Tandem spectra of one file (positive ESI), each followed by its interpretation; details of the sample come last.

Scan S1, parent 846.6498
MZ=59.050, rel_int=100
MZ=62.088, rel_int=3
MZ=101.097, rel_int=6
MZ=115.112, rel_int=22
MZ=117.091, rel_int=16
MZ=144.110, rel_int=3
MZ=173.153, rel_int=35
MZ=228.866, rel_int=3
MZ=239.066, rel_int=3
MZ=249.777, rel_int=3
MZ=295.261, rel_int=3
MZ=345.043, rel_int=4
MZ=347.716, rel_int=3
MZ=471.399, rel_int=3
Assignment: By mass alone: 115.112 C7H15O+, 101.097 C6H13O+, 59.050 C3H7O+. Retention time: 437 s.

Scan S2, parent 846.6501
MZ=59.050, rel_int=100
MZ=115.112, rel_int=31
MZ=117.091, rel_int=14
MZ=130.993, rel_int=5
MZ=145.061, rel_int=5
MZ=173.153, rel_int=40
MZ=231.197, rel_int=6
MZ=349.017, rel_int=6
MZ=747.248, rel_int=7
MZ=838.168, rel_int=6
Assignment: By mass alone: 145.061 C5H9N2O3+, 117.091 C6H13O2+, 115.112 C7H15O+, 59.050 C3H7O+. Retention time: 434 s.

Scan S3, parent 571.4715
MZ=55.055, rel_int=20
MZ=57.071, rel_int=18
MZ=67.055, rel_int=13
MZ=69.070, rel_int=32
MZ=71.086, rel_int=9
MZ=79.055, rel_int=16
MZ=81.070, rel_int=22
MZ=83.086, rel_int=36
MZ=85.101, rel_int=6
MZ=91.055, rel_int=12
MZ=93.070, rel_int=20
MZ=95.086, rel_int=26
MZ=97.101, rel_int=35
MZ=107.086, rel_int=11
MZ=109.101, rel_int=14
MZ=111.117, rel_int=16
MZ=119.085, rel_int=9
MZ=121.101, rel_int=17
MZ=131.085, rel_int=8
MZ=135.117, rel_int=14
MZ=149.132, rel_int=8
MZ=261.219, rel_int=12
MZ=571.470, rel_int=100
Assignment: Tentative composition C37H63O4+. Retention time: 431 s.
Peak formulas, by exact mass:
m/z 55.055 C4H7+
m/z 57.071 C4H9+
m/z 67.055 C5H7+
m/z 69.070 C5H9+
m/z 71.086 C5H11+
m/z 79.055 C6H7+
m/z 81.070 C6H9+
m/z 83.086 C6H11+
m/z 85.101 C6H13+
m/z 91.055 C7H7+
m/z 93.070 C7H9+
m/z 95.086 C7H11+
m/z 97.101 C7H13+
m/z 107.086 C8H11+
m/z 109.101 C8H13+
m/z 111.117 C8H15+
m/z 119.085 C9H11+
m/z 121.101 C9H13+
m/z 131.085 C10H11+
m/z 135.117 C10H15+
m/z 149.132 C11H17+
m/z 571.470 C37H63O4+ (precursor)

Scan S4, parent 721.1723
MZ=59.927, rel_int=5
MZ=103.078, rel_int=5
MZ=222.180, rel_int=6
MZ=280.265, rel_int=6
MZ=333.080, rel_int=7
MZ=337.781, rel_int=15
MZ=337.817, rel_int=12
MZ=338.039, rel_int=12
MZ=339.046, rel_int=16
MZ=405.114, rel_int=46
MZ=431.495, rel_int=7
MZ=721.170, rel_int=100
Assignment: Tentative composition C34H34NaO16+. Another ion of the same compound would help confirm this. Retention time: 402 s.
Peak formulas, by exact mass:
m/z 333.080 C11H18NaO10+
m/z 338.039 C16H11NaO7+•
m/z 405.114 C27H17O4+
m/z 721.170 C34H34NaO16+ (precursor)

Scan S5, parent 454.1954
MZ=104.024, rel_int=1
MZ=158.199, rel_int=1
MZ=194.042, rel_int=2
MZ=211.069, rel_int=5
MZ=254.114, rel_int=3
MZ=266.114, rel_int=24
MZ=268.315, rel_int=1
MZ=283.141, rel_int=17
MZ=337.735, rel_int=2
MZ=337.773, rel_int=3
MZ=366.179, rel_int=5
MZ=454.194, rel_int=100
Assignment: Tentatively Citrinamide A, C=CC(C)(C)C(=O)Nc1ccccc1C(=O)CCNC(=O)CCC(NC(C)=O)C(=O)O (C22H29N3O6, [M+Na]+). Class: Carboxylic acids and derivatives. Retention time: 356 s.
Peak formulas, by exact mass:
m/z 194.042 C7H9NNaO4+
m/z 211.069 C7H12N2NaO4+
m/z 283.141 C15H20N2NaO2+
m/z 366.179 C19H25N3NaO3+ (C3H4O3 lost)
m/z 454.194 C22H29N3NaO6+ (precursor)
Chance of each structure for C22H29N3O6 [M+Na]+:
Citrinamide A, C=CC(C)(C)C(=O)Nc1ccccc1C(=O)CCNC(=O)CCC(NC(C)=O)C(=O)O, p=0.52
none of these, p=0.48

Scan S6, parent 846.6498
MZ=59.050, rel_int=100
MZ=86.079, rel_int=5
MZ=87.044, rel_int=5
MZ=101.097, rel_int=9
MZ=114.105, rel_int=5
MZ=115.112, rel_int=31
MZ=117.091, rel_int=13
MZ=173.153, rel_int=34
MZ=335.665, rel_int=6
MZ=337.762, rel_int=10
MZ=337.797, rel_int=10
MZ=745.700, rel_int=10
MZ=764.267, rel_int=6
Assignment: By mass alone: 115.112 C7H15O+, 101.097 C6H13O+, 87.044 C4H7O2+, 59.050 C3H7O+. Retention time: 434 s.

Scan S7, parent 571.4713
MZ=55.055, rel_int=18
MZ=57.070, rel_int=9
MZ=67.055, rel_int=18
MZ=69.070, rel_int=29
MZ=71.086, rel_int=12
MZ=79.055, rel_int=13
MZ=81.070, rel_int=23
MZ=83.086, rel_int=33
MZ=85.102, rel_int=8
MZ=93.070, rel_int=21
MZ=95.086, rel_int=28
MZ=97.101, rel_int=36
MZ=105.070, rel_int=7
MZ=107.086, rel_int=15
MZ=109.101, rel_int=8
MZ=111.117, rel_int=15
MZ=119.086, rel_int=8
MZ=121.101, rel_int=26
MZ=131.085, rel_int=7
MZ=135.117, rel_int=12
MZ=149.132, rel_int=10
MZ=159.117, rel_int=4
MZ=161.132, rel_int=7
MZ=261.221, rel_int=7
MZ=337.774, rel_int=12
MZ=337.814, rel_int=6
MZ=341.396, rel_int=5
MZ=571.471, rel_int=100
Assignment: Tentative composition C37H63O4+. Retention time: 434 s.
Peak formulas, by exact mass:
m/z 55.055 C4H7+
m/z 57.070 C4H9+
m/z 67.055 C5H7+
m/z 69.070 C5H9+
m/z 71.086 C5H11+
m/z 79.055 C6H7+
m/z 81.070 C6H9+
m/z 83.086 C6H11+
m/z 85.102 C6H13+
m/z 93.070 C7H9+
m/z 95.086 C7H11+
m/z 97.101 C7H13+
m/z 105.070 C8H9+
m/z 107.086 C8H11+
m/z 109.101 C8H13+
m/z 111.117 C8H15+
m/z 119.086 C9H11+
m/z 121.101 C9H13+
m/z 131.085 C10H11+
m/z 135.117 C10H15+
m/z 149.132 C11H17+
m/z 159.117 C12H15+
m/z 161.132 C12H17+
m/z 261.221 C18H29O+
m/z 571.471 C37H63O4+ (precursor)

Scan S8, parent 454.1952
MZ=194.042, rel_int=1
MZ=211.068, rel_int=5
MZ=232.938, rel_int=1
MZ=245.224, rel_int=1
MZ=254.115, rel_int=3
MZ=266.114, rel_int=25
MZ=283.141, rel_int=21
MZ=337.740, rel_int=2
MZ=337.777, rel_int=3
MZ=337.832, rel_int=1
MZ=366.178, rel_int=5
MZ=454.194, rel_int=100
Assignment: Tentatively Citrinamide A, C=CC(C)(C)C(=O)Nc1ccccc1C(=O)CCNC(=O)CCC(NC(C)=O)C(=O)O (C22H29N3O6, [M+Na]+). Class: Carboxylic acids and derivatives. Retention time: 357 s.
Peak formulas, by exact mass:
m/z 211.068 C7H12N2NaO4+
m/z 283.141 C15H20N2NaO2+
m/z 366.178 C19H25N3NaO3+ (C3H4O3 lost)
m/z 454.194 C22H29N3NaO6+ (precursor)
Chance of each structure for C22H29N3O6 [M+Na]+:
Citrinamide A, C=CC(C)(C)C(=O)Nc1ccccc1C(=O)CCNC(=O)CCC(NC(C)=O)C(=O)O, p=0.52
none of these, p=0.48

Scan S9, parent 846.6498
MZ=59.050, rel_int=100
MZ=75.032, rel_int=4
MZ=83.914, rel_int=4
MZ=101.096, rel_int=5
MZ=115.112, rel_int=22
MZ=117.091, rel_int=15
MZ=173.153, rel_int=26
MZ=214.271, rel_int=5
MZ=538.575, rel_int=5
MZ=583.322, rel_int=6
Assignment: By mass alone: 117.091 C6H13O2+, 115.112 C7H15O+, 101.096 C6H13O+, 59.050 C3H7O+. Retention time: 433 s.

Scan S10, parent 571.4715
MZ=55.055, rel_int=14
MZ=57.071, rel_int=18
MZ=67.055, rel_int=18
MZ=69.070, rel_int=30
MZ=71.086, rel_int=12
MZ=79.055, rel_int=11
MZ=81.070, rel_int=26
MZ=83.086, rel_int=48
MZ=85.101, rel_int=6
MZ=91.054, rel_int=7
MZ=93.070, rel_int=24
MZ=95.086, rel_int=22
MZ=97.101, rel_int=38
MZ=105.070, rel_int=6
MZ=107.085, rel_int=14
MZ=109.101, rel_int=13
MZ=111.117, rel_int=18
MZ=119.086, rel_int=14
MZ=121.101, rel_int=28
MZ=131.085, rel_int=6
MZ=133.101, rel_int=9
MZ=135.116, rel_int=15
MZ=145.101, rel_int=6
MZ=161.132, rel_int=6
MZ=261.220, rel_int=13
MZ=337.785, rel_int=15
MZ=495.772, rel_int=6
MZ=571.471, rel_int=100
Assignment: Tentative composition C37H63O4+. Retention time: 433 s.
Peak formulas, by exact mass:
m/z 55.055 C4H7+
m/z 57.071 C4H9+
m/z 67.055 C5H7+
m/z 69.070 C5H9+
m/z 71.086 C5H11+
m/z 79.055 C6H7+
m/z 81.070 C6H9+
m/z 83.086 C6H11+
m/z 85.101 C6H13+
m/z 91.054 C7H7+
m/z 93.070 C7H9+
m/z 95.086 C7H11+
m/z 97.101 C7H13+
m/z 105.070 C8H9+
m/z 107.085 C8H11+
m/z 109.101 C8H13+
m/z 111.117 C8H15+
m/z 119.086 C9H11+
m/z 121.101 C9H13+
m/z 131.085 C10H11+
m/z 133.101 C10H13+
m/z 135.116 C10H15+
m/z 145.101 C11H13+
m/z 161.132 C12H17+
m/z 571.471 C37H63O4+ (precursor)

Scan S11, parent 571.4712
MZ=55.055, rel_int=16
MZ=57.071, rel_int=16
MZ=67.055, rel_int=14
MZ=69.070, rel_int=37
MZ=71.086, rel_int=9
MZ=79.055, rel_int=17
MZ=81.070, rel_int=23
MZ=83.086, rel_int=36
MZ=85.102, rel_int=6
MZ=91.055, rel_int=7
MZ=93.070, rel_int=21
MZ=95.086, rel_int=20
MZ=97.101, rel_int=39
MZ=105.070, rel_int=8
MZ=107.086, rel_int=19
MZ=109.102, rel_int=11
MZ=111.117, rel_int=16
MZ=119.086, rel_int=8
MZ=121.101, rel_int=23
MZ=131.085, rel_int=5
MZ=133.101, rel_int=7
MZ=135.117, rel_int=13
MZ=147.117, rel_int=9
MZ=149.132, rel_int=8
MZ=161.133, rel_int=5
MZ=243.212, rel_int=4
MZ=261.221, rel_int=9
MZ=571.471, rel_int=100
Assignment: Tentative composition C37H63O4+. Retention time: 436 s.
Peak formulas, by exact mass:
m/z 55.055 C4H7+
m/z 57.071 C4H9+
m/z 67.055 C5H7+
m/z 69.070 C5H9+
m/z 71.086 C5H11+
m/z 79.055 C6H7+
m/z 81.070 C6H9+
m/z 83.086 C6H11+
m/z 85.102 C6H13+
m/z 91.055 C7H7+
m/z 93.070 C7H9+
m/z 95.086 C7H11+
m/z 97.101 C7H13+
m/z 105.070 C8H9+
m/z 107.086 C8H11+
m/z 109.102 C8H13+
m/z 111.117 C8H15+
m/z 119.086 C9H11+
m/z 121.101 C9H13+
m/z 131.085 C10H11+
m/z 133.101 C10H13+
m/z 135.117 C10H15+
m/z 147.117 C11H15+
m/z 149.132 C11H17+
m/z 161.133 C12H17+
m/z 243.212 C18H27+
m/z 261.221 C18H29O+
m/z 571.471 C37H63O4+ (precursor)

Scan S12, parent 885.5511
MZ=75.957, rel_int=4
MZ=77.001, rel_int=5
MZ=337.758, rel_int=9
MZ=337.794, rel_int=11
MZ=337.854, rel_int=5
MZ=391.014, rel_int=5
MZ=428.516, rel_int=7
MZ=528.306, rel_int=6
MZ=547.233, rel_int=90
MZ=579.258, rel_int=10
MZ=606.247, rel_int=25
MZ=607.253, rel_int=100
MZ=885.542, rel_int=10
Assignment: Tentatively Pheophytin-b, C=Cc1c(C)c2cc3nc(c4c5[nH]c(cc6nc(cc1[nH]2)C(C=O)=C6CC)c(C)c5C(=O)C4C(=O)OC)C(CCC(=O)OCC=C(C)CCCC(C)CCCC(C)CCCC(C)C)C3C or a related isomer (C55H72N4O6, [M+H]+). Class: Tetrapyrroles and derivatives. Retention time: 436 s.
Peak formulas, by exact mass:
m/z 528.306 C29H42N3O6+
m/z 547.233 C33H31N4O4+
m/z 579.258 C34H35N4O5+
m/z 606.247 C35H34N4O6+•
m/z 607.253 C35H35N4O6+
Chance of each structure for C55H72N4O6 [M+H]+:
Pheophytin-b, C=Cc1c(C)c2cc3nc(c4c5[nH]c(cc6nc(cc1[nH]2)C(C=O)=C6CC)c(C)c5C(=O)C4C(=O)OC)C(CCC(=O)OCC=C(C)CCCC(C)CCCC(C)CCCC(C)C)C3C, p=0.64
none of these, p=0.36

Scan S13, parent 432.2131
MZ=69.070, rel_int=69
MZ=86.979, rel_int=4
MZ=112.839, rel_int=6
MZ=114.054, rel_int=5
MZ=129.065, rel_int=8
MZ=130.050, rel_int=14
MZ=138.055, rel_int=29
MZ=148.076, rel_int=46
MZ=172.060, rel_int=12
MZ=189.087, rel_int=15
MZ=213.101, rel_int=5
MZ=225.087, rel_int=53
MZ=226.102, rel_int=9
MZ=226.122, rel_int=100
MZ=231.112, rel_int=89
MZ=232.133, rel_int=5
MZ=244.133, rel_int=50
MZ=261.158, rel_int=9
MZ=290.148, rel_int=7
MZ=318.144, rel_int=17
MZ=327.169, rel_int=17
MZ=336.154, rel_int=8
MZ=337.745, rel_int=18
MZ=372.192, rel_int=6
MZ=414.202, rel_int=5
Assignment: Tentatively Citrinamide A, C=CC(C)(C)C(=O)Nc1ccccc1C(=O)CCNC(=O)CCC(NC(C)=O)C(=O)O (C22H29N3O6, [M+H]+). Class: Carboxylic acids and derivatives. Retention time: 357 s.
Peak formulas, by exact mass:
m/z 69.070 C5H9+
m/z 114.054 C5H8NO2+
m/z 129.065 C5H9N2O2+
m/z 130.050 C5H8NO3+
m/z 138.055 C7H8NO2+
m/z 148.076 C9H10NO+
m/z 172.060 C7H10NO4+
m/z 189.087 C7H13N2O4+
m/z 225.087 C10H13N2O4+
m/z 226.122 C15H16NO+
m/z 231.112 C13H15N2O2+
m/z 232.133 C14H18NO2+
m/z 244.133 C15H18NO2+
m/z 318.144 C16H20N3O4+
m/z 327.169 C19H23N2O3+
m/z 372.192 C20H26N3O4+ (C2H4O2 lost)
m/z 414.202 C22H28N3O5+ (H2O lost)
Chance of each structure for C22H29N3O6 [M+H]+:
Citrinamide A, C=CC(C)(C)C(=O)Nc1ccccc1C(=O)CCNC(=O)CCC(NC(C)=O)C(=O)O, p=0.65
none of these, p=0.35

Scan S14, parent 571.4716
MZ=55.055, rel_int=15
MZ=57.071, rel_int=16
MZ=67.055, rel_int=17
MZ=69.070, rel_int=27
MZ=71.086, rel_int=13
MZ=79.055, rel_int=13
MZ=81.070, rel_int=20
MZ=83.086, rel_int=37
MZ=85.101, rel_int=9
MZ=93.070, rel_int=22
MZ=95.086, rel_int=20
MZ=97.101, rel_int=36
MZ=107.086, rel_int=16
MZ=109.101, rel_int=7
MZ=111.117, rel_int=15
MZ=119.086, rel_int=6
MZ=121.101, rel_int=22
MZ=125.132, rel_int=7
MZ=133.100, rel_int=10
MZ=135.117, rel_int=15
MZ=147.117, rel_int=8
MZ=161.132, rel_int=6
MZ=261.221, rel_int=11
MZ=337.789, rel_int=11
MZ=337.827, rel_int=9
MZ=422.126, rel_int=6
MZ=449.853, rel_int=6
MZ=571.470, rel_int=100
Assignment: Tentative composition C37H63O4+. Retention time: 433 s.
Peak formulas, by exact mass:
m/z 55.055 C4H7+
m/z 57.071 C4H9+
m/z 67.055 C5H7+
m/z 69.070 C5H9+
m/z 71.086 C5H11+
m/z 79.055 C6H7+
m/z 81.070 C6H9+
m/z 83.086 C6H11+
m/z 85.101 C6H13+
m/z 93.070 C7H9+
m/z 95.086 C7H11+
m/z 97.101 C7H13+
m/z 107.086 C8H11+
m/z 109.101 C8H13+
m/z 111.117 C8H15+
m/z 119.086 C9H11+
m/z 121.101 C9H13+
m/z 125.132 C9H17+
m/z 133.100 C10H13+
m/z 135.117 C10H15+
m/z 147.117 C11H15+
m/z 161.132 C12H17+
m/z 261.221 C18H29O+
m/z 571.470 C37H63O4+ (precursor)

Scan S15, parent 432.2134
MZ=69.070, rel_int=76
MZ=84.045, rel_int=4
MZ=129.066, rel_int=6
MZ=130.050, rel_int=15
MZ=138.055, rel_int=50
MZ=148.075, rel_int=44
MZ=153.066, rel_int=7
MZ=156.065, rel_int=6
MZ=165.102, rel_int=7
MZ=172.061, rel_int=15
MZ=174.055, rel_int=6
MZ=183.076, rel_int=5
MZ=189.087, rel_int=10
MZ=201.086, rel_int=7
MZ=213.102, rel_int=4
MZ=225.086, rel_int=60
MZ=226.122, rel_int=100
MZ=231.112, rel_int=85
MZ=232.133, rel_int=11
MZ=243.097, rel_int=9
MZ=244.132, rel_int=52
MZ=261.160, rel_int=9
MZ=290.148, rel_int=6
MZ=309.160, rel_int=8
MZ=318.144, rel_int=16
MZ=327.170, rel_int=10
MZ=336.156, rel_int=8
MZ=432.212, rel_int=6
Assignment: Tentatively Citrinamide A, C=CC(C)(C)C(=O)Nc1ccccc1C(=O)CCNC(=O)CCC(NC(C)=O)C(=O)O (C22H29N3O6, [M+H]+). Retention time: 356 s.
Peak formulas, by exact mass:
m/z 69.070 C5H9+
m/z 84.045 C4H6NO+
m/z 129.066 C5H9N2O2+
m/z 130.050 C5H8NO3+
m/z 138.055 C7H8NO2+
m/z 148.075 C9H10NO+
m/z 153.066 C7H9N2O2+
m/z 156.065 C7H10NO3+
m/z 165.102 C9H13N2O+
m/z 172.061 C7H10NO4+
m/z 174.055 C10H8NO2+
m/z 183.076 C8H11N2O3+
m/z 189.087 C7H13N2O4+
m/z 213.102 C13H13N2O+
m/z 225.086 C10H13N2O4+
m/z 226.122 C15H16NO+
m/z 231.112 C13H15N2O2+
m/z 232.133 C14H18NO2+
m/z 243.097 C10H15N2O5+
m/z 244.132 C15H18NO2+
m/z 261.160 C15H21N2O2+
m/z 309.160 C19H21N2O2+
m/z 318.144 C16H20N3O4+
m/z 327.170 C19H23N2O3+
m/z 336.156 C16H22N3O5+ (C6H8O lost)
m/z 432.212 C22H30N3O6+ (precursor)
Chance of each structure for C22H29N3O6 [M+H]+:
Citrinamide A, C=CC(C)(C)C(=O)Nc1ccccc1C(=O)CCNC(=O)CCC(NC(C)=O)C(=O)O, p=0.66
none of these, p=0.34

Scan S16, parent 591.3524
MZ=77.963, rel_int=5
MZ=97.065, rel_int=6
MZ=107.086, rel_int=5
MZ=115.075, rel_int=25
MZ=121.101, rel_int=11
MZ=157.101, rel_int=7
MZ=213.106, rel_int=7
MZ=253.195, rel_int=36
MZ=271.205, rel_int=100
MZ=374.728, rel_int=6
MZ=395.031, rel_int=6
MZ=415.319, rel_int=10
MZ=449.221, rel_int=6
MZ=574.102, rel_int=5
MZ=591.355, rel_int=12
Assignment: C33H51O9+; most likely C33H50O9 as [M+H]+. No structure assigned. Retention time: 394 s.
Peak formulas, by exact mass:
m/z 97.065 C6H9O+
m/z 107.086 C8H11+
m/z 115.075 C6H11O2+
m/z 121.101 C9H13+
m/z 157.101 C12H13+
m/z 253.195 C19H25+
m/z 271.205 C19H27O+
m/z 591.355 C33H51O9+ (precursor)
Chance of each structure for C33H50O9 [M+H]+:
CC1CCC2(OC1)OC1CC3C4CC=C5CC(OC(=O)C(O)C(O)C(O)C(O)C=O)CCC5(C)C4CCC3(C)C1C2C, p=0.20
CC1CCC2(OC1)OC1CC3C4CC=C5CC(OC6OC(C(=O)O)C(O)C(O)C6O)CCC5(C)C4CCC3(C)C1C2C (in silico), p=0.14
none of these, p=0.66

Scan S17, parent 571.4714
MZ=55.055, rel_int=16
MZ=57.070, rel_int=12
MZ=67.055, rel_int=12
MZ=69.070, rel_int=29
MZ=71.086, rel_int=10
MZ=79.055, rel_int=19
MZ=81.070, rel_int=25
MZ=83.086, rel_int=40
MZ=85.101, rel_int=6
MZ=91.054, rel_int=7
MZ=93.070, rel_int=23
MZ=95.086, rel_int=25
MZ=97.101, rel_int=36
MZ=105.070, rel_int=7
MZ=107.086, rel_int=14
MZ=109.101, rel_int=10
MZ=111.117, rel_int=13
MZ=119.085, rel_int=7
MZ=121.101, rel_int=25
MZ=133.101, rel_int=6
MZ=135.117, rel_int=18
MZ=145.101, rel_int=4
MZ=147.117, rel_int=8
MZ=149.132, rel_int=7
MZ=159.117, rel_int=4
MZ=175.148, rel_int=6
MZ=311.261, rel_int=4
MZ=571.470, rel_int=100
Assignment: Tentative composition C37H63O4+. Retention time: 435 s.
Peak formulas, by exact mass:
m/z 55.055 C4H7+
m/z 57.070 C4H9+
m/z 67.055 C5H7+
m/z 69.070 C5H9+
m/z 71.086 C5H11+
m/z 79.055 C6H7+
m/z 81.070 C6H9+
m/z 83.086 C6H11+
m/z 85.101 C6H13+
m/z 91.054 C7H7+
m/z 93.070 C7H9+
m/z 95.086 C7H11+
m/z 97.101 C7H13+
m/z 105.070 C8H9+
m/z 107.086 C8H11+
m/z 109.101 C8H13+
m/z 111.117 C8H15+
m/z 119.085 C9H11+
m/z 121.101 C9H13+
m/z 133.101 C10H13+
m/z 135.117 C10H15+
m/z 145.101 C11H13+
m/z 147.117 C11H15+
m/z 149.132 C11H17+
m/z 159.117 C12H15+
m/z 175.148 C13H19+
m/z 571.470 C37H63O4+ (precursor)

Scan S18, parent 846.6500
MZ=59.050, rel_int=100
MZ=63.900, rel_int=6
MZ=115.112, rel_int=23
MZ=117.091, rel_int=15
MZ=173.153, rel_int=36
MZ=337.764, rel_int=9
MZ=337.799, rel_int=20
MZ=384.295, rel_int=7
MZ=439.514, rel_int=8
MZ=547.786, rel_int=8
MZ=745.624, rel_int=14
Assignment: By mass alone: 117.091 C6H13O2+, 115.112 C7H15O+, 59.050 C3H7O+. Retention time: 432 s.

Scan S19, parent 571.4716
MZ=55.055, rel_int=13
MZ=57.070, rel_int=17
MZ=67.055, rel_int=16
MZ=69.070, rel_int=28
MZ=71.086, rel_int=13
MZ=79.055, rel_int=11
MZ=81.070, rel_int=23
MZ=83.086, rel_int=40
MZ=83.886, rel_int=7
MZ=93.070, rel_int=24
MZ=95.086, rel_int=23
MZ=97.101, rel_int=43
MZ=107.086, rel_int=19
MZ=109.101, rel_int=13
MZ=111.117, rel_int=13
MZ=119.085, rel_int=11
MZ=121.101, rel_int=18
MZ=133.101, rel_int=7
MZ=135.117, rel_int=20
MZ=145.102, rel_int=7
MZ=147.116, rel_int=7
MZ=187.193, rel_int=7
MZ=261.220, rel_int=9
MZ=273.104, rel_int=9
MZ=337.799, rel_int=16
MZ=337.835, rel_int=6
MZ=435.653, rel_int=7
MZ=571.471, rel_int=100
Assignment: Tentative composition C37H63O4+. Retention time: 432 s.
Peak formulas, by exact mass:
m/z 55.055 C4H7+
m/z 57.070 C4H9+
m/z 67.055 C5H7+
m/z 69.070 C5H9+
m/z 71.086 C5H11+
m/z 79.055 C6H7+
m/z 81.070 C6H9+
m/z 83.086 C6H11+
m/z 93.070 C7H9+
m/z 95.086 C7H11+
m/z 97.101 C7H13+
m/z 107.086 C8H11+
m/z 109.101 C8H13+
m/z 111.117 C8H15+
m/z 119.085 C9H11+
m/z 121.101 C9H13+
m/z 133.101 C10H13+
m/z 135.117 C10H15+
m/z 145.102 C11H13+
m/z 147.116 C11H15+
m/z 571.471 C37H63O4+ (precursor)

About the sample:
Sample origin: Phoenix dactylifera
MS platform: Orbitrap Fusion
Sample: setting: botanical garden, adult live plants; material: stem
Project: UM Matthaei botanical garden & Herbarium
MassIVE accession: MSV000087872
